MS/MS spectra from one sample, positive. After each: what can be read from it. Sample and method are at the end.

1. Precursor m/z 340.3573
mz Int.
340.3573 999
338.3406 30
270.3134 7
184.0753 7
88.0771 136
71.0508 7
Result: The ion is C22H46NO+. This scan alone may not settle the call. It comes off at 9.4 min.

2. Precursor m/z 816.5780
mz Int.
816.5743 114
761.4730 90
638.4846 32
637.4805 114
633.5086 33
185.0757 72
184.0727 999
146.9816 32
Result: Best ion formula, uncertain: C44H83NO10P+. Class: Glycerophospholipids. (p = 0.81). It comes off at 9.3 min.

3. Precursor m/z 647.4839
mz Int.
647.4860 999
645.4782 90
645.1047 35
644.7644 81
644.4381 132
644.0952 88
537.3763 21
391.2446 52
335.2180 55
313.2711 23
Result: Best ion formula, uncertain: C37H68NaO7+. This scan alone may not settle the call. It comes off at 9.7 min.

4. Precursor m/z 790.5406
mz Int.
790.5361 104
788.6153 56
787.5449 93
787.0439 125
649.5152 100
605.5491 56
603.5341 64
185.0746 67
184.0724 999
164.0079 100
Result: Best ion formula, uncertain: C45H77NO8P+. This scan alone may not settle the call. (p = 0.63). It comes off at 9.6 min.
Peak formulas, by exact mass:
790.5361 C45H77NO8P+ precursor
605.5491 C39H73O4+
603.5341 C39H71O4+

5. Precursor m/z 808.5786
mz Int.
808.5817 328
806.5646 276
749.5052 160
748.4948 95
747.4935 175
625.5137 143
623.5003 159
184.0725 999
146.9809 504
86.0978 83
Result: Tentatively the lipid PC 38:6 (C46H80NO8P, [M+H]+). The selected precursor is its M+2 isotope peak. (p = 0.50). It comes off at 9.8 min.

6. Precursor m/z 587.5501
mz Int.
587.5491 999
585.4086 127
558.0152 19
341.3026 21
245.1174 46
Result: Reads as inorganic or metal-containing ion. This scan alone may not settle the call. (p = 0.78). It comes off at 9.7 min.

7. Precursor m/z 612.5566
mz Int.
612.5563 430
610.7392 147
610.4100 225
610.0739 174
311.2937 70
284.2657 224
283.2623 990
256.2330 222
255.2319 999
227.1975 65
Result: C37H74NO5+; most likely C37H74NO5 as [M]+. No structure assigned. This scan alone may not settle the call. (p = 0.81). It comes off at 9.5 min.
Peak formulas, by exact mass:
612.5563 C37H74NO5+ precursor
311.2937 C20H39O2+
283.2623 C18H35O2+
255.2319 C16H31O2+
Chance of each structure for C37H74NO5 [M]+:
CCCCCCCCCCCCCCCC(=O)OCC[N+](C)(CCO)CCOC(=O)CCCCCCCCCCCCC (in silico): 0.15
not listed: 0.85

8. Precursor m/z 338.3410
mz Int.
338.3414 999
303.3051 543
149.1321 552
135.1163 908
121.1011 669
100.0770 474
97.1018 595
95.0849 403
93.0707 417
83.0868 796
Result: C22H44NO+; most likely C22H43NO as [M+H]+. No structure assigned. Class: Fatty Acyls. (p = 0.96). It comes off at 9.1 min.
Peak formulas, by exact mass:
338.3414 C22H44NO+ precursor
303.3051 C22H39+ (loss of H2O + NH3)
149.1321 C11H17+
135.1163 C10H15+
121.1011 C9H13+
97.1018 C7H13+
95.0849 C7H11+
93.0707 C7H9+

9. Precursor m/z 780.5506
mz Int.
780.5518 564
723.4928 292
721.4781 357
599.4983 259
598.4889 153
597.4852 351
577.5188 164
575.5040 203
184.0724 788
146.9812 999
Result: Tentatively the lipid PC 34:2 (C42H80NO8P, [M+Na]+). (p = 0.51). It comes off at 9.7 min.
Peak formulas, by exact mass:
780.5518 C42H80NNaO8P+ precursor
723.4928 C39H73NaO8P+ (loss of C3H7N)
721.4781 C39H71NaO8P+ (loss of C3H9N)
599.4983 C37H68NaO4+
577.5188 C37H69O4+
575.5040 C37H67O4+
146.9812 C2H5NaO4P+

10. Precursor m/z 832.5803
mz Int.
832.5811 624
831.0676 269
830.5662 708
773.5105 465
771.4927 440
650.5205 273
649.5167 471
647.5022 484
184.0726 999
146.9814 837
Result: Best ion formula, uncertain: C46H84NNaO8P+. Class: Glycerophospholipids. This scan alone may not settle the call. (p = 0.67). It comes off at 9.4 min.
Peak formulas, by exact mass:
832.5811 C46H84NNaO8P+ precursor
773.5105 C43H75NaO8P+ (loss of C3H9N)
146.9814 C2H5NaO4P+

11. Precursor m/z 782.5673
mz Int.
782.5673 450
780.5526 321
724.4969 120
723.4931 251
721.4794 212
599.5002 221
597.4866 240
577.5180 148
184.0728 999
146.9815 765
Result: Best ion formula, uncertain: C42H82NNaO8P+. Class: Glycerophospholipids. (p = 0.86). It comes off at 9.5 min.
Peak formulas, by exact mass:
782.5673 C42H82NNaO8P+ precursor
723.4931 C39H73NaO8P+ (loss of C3H9N)
577.5180 C37H69O4+
146.9815 C2H5NaO4P+

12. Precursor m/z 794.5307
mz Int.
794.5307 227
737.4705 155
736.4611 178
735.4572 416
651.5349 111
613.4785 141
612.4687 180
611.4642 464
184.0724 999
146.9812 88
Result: Best ion formula, uncertain: C42H78NNaO9P+. The call may need more than this one scan. (p = 0.66). It comes off at 9.1 min.
Peak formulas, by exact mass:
794.5307 C42H78NNaO9P+ precursor
737.4705 C39H71NaO9P+ (loss of C3H7N)
735.4572 C39H69NaO9P+ (loss of C3H9N)
651.5349 C39H74NO4P+•
146.9812 C2H5NaO4P+

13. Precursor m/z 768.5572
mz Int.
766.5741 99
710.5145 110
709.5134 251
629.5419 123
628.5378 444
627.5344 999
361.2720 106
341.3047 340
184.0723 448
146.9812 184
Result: The ion is C43H79NO8P+. Class: Glycerophospholipids. This scan alone may not settle the call. (p = 0.92). It comes off at 9.6 min.
Peak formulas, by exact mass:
709.5134 C41H74O7P+ (loss of C2H5NO)
627.5344 C41H71O4+
361.2720 C23H37O3+
341.3047 C21H41O3+

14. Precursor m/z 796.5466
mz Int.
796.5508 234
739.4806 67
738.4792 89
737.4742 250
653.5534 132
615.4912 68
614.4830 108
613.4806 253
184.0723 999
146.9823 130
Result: Best ion formula, uncertain: C42H80NNaO9P+. (p = 0.64). It comes off at 9.7 min.
Peak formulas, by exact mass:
796.5508 C42H80NNaO9P+ precursor
737.4742 C39H71NaO9P+ (loss of C3H9N)
615.4912 C39H68O3P+
146.9823 C2H5NaO4P+

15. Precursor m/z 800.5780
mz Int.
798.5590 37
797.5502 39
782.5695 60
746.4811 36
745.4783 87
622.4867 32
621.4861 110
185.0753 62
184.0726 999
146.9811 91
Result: Tentatively the lipid PC 36:3;O (C44H82NO9P, [M+H]+). (p = 0.56). It comes off at 9.1 min.
Peak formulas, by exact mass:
782.5695 C44H81NO8P+ (loss of H2O)

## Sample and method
Source: Mus musculus
Mass spectrometer: impact
Preparation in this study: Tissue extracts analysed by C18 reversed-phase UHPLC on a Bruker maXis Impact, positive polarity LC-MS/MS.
Method: C18 RP-UHPLC positive maXis Impact
Material: uterus
Treatment: Candida colonization
